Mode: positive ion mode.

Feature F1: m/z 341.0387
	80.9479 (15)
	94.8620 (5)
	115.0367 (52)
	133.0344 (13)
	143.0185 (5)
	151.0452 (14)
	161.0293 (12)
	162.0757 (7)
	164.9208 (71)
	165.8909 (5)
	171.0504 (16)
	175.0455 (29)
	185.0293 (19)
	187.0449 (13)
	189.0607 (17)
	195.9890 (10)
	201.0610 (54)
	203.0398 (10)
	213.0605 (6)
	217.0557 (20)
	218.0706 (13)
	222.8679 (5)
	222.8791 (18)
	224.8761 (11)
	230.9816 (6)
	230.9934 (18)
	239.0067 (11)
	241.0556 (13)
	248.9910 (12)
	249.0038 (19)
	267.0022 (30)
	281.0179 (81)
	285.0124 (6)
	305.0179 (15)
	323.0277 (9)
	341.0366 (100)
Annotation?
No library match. No confident formula. Losses from the precursor: H2O to 323.0277, 2 H2O to 305.0179, C2H4O2 to 281.0179. Elutes at 3.9 min.

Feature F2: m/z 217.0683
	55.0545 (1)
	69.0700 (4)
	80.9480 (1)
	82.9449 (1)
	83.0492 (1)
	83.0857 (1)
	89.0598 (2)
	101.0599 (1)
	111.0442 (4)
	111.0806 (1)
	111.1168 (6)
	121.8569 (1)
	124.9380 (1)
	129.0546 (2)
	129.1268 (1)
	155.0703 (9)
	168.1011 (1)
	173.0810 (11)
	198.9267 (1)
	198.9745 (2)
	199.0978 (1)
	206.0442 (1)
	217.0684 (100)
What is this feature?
Tentative composition C7H14NaO6+. This ion alone may not settle the call. Elutes at 3.9 min.

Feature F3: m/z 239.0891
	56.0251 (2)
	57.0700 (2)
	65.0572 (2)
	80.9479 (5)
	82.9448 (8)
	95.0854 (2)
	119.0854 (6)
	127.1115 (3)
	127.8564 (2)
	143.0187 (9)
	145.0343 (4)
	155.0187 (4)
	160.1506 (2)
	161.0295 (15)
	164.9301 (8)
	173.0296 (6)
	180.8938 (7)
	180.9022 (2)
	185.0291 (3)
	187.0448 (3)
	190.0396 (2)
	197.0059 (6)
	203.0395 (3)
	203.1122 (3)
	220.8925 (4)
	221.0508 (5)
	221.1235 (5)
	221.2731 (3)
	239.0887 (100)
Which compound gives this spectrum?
Tentative composition C10H16NaO5+. This ion alone may not settle the call. Elutes at 3.9 min.

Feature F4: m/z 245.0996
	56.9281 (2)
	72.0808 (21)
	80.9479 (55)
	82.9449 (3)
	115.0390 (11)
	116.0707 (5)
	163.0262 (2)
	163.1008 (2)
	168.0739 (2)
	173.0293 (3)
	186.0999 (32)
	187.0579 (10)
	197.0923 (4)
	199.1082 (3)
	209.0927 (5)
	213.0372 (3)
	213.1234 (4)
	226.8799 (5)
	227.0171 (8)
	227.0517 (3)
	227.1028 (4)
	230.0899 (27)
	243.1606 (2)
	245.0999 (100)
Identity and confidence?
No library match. No confident formula. By mass alone: 116.0707 C5H10NO2+, 72.0808 C4H10N+. Elutes at 3.9 min.

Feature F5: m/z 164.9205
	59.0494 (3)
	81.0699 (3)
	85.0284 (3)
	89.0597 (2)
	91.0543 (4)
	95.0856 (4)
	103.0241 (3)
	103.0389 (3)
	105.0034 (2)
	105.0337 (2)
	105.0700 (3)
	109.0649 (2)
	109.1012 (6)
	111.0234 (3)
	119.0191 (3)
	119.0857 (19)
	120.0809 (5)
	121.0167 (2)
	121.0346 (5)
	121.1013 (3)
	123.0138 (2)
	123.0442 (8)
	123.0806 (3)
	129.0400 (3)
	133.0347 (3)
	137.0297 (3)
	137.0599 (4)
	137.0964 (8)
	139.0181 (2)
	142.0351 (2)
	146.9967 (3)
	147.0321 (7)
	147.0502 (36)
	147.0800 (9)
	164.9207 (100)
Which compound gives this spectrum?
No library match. No confident formula. Elutes at 3.9 min.

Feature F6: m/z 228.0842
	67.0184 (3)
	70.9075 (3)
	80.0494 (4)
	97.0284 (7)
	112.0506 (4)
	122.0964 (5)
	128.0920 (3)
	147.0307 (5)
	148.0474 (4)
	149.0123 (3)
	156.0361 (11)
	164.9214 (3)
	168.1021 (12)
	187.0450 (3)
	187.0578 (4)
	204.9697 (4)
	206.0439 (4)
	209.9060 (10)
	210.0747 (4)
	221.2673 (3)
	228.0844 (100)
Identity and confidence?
Tentative composition C8H15NNaO5+. This spectrum alone may not be enough to confirm it. Elutes at 3.9 min.

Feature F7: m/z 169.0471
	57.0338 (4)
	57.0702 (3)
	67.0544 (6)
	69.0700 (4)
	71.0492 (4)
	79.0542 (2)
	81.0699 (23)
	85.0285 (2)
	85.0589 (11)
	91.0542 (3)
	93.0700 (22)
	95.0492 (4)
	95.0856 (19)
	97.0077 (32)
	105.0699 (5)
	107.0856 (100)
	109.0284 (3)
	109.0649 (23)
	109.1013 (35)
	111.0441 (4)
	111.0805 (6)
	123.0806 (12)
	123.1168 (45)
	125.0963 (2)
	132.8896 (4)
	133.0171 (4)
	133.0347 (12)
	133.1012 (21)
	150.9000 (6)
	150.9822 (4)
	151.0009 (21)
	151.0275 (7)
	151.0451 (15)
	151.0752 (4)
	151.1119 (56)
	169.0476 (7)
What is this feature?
Tentative composition C6H10NaO4+. Much of the strong signal is not assigned to this ion. Elutes at 3.9 min.

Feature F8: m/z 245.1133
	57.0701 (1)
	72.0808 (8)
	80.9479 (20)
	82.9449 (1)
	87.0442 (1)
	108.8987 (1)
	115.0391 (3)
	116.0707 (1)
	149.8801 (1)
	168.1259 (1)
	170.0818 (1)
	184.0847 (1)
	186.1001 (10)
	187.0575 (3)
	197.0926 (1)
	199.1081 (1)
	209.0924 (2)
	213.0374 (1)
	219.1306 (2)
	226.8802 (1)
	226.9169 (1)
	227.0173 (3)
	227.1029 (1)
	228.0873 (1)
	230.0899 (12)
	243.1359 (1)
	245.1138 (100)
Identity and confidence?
Ion formula C10H17N2O5+; adduct and structure open. Class: Carboxylic acids and derivatives. Elutes at 3.8 min.
Annotated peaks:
  m/z 245.1138 precursor
  m/z 230.0899 C9H14N2O5+•
  m/z 228.0873 C10H14NO5+ (loss of NH3)
  m/z 227.1029 C10H15N2O4+ (loss of H2O)
  m/z 209.0924 C10H13N2O3+ (loss of 2 H2O)
  m/z 199.1081 C9H15N2O3+ (loss of CH2O2)
  m/z 197.0926 C9H13N2O3+ (loss of CH4O2)
  m/z 170.0818 C8H12NO3+ (loss of C2H5NO2)
  m/z 116.0707 C5H10NO2+
  m/z 115.0391 C5H7O3+
  m/z 87.0442 C4H7O2+
  m/z 72.0808 C4H10N+

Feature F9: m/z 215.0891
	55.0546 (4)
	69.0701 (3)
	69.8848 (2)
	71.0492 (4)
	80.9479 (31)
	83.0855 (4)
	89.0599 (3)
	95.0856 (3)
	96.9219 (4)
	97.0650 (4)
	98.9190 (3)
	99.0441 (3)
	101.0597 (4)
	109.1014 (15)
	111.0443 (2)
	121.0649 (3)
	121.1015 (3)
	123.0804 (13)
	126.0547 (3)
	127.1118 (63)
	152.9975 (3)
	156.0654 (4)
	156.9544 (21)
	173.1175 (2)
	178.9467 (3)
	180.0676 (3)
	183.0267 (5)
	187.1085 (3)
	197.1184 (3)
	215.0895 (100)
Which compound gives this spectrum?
Tentative composition C8H16NaO5+. This spectrum alone may not be enough to confirm it. Elutes at 3.8 min.
Annotated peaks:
  m/z 215.0895 precursor
  m/z 123.0804 C8H11O+ (loss of H5NaO4)
  m/z 121.0649 C8H9O+ (loss of H7NaO4)
  m/z 101.0597 C5H9O2+
  m/z 99.0441 C5H7O2+
  m/z 97.0650 C6H9O+
  m/z 95.0856 C7H11+
  m/z 89.0599 C4H9O2+
  m/z 83.0855 C6H11+
  m/z 71.0492 C4H7O+
  m/z 69.0701 C5H9+
  m/z 55.0546 C4H7+

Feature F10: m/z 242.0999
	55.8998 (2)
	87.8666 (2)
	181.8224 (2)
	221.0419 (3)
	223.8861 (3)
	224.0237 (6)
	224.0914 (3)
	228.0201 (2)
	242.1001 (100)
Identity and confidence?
Ion formula C9H17NNaO5+; adduct and structure open. This ion alone may not settle the call. Elutes at 3.8 min.

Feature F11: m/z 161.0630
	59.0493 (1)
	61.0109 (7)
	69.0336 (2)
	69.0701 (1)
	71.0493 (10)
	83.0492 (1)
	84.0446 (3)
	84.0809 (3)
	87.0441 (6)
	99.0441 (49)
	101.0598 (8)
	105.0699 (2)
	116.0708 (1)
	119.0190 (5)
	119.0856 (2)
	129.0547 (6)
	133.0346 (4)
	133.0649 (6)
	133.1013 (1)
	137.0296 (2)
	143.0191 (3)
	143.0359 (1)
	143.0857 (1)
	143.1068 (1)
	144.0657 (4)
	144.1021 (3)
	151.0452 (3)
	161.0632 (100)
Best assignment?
Tentative composition C7H13O2S+. This spectrum alone may not be enough to confirm it. Elutes at 3.9 min.
Annotated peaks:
  m/z 161.0632 precursor
  m/z 101.0598 C5H9O2+ (loss of C2H4S)
  m/z 99.0441 C5H7O2+ (loss of C2H6S)
  m/z 87.0441 C4H7O2+ (loss of C3H6S)
  m/z 71.0493 C4H7O+ (loss of C3H6OS)
  m/z 61.0109 C2H5S+

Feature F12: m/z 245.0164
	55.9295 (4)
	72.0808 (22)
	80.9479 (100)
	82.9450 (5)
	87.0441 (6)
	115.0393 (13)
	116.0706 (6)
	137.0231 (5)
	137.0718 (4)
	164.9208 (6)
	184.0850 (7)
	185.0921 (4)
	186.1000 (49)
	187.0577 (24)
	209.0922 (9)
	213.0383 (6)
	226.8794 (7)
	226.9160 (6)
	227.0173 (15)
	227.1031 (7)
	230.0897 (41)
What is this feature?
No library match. No confident formula. Elutes at 3.9 min.

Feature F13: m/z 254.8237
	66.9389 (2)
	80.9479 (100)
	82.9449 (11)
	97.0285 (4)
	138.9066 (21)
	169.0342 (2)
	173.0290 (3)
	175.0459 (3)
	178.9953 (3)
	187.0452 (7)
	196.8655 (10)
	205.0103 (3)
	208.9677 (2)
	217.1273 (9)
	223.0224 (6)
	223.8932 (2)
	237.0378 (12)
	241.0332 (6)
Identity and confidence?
Likely salt cluster ion: Cl4Na5+. Elutes at 3.9 min.

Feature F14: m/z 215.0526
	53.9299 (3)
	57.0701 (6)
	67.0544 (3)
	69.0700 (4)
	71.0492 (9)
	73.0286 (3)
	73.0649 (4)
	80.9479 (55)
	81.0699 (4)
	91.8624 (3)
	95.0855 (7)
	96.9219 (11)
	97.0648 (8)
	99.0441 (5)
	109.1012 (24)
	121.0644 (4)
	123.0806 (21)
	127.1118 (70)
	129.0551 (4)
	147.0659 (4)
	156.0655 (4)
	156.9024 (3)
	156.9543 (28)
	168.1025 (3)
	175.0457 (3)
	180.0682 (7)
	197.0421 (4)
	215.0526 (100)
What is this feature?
Tentative composition C7H12NaO6+. Elutes at 3.9 min.

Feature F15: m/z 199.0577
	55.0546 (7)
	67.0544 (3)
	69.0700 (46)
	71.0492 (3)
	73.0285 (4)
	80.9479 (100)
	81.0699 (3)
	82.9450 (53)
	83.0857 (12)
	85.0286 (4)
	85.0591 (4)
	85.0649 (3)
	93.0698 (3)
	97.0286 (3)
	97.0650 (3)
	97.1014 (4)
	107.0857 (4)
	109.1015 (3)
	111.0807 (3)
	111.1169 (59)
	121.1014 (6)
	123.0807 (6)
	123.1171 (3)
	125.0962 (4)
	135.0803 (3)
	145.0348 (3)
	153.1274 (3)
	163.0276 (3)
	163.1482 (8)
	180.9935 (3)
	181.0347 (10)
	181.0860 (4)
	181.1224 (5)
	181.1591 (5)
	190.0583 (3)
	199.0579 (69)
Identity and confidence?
Tentative composition C7H12NaO5+. Much of the strong signal is not assigned to this ion. Elutes at 3.9 min.

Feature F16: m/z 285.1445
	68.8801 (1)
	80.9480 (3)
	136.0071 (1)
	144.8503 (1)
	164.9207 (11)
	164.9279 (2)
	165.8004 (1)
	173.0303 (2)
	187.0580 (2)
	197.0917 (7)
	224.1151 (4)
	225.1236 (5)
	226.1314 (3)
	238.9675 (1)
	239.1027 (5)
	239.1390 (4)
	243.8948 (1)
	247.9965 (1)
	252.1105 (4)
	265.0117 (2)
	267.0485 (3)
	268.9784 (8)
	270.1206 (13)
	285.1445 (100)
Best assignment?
[M+H]+ of C13H20N2O5; best candidate, uncertain: Palythene, CC=CNC1=C(OC)C(=NCC(=O)O)CC(O)(CO)C1. Elutes at 3.8 min.
Annotated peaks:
  m/z 285.1445 precursor
  m/z 270.1206 C12H18N2O5+•
  m/z 252.1105 C12H16N2O4+•
  m/z 239.1390 C12H19N2O3+ (loss of CH2O2)
  m/z 239.1027 C11H15N2O4+ (loss of C2H6O)
  m/z 226.1314 C11H18N2O3+•
  m/z 225.1236 C11H17N2O3+ (loss of C2H4O2)
  m/z 224.1151 C11H16N2O3+•
  m/z 197.0917 C9H13N2O3+ (loss of C4H8O2)
Structure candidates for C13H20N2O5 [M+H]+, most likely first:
  Palythene, CC=CNC1=C(OC)C(=NCC(=O)O)CC(O)(CO)C1: 56%
  not listed: 44%

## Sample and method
Source given for the study: environmental samples
Material: algae extract 15% in marine DOM
Method: laboratory 24
Extract: PPL solid-phase extraction
Data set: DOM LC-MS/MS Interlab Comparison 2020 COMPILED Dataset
